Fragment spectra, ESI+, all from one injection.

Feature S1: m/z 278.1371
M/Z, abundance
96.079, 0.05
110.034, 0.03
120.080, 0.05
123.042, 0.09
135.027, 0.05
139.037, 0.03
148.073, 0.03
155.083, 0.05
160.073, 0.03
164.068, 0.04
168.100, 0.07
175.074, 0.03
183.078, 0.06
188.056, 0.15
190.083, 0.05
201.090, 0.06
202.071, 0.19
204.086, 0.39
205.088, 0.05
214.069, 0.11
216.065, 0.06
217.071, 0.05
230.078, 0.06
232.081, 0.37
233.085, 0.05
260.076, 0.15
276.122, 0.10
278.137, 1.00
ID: Fragments with one fitting formula: 120.080 C8H10N+. Elutes at 0.4 min.

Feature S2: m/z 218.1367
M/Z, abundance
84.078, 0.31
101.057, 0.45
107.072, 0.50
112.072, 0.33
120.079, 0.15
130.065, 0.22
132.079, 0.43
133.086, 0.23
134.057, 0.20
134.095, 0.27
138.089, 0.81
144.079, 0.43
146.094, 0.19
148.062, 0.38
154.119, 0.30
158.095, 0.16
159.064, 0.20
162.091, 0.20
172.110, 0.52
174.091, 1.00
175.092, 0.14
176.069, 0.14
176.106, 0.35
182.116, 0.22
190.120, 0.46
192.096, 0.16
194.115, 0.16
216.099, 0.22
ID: Losses from the precursor: 2 H2O to 182.116, CH2O2 + H2O to 154.119. The ion is C10H20NO4+. This scan alone may not settle the call. Elutes at 0.4 min.

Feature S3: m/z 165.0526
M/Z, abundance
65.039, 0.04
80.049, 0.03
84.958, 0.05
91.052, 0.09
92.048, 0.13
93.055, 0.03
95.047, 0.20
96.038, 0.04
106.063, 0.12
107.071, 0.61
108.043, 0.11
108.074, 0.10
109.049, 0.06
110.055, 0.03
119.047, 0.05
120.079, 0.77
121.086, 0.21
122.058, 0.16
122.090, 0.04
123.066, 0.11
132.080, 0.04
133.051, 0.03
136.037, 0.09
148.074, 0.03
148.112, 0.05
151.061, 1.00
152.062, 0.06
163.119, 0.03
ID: Tentative composition C9H9O3+. This scan alone may not settle the call. Much of the strong signal is not assigned to this ion. Elutes at 0.4 min.

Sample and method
Organism: Homo sapiens
Instrument: maXis
Preparation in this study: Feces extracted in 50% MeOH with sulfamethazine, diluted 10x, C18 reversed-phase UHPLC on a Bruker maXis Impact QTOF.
Method: C18 RP-UHPLC, Bruker maXis Impact
Clinical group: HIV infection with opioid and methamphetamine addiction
Material: feces
Treatment: no buffer
Extract: 50% methanol
Dataset: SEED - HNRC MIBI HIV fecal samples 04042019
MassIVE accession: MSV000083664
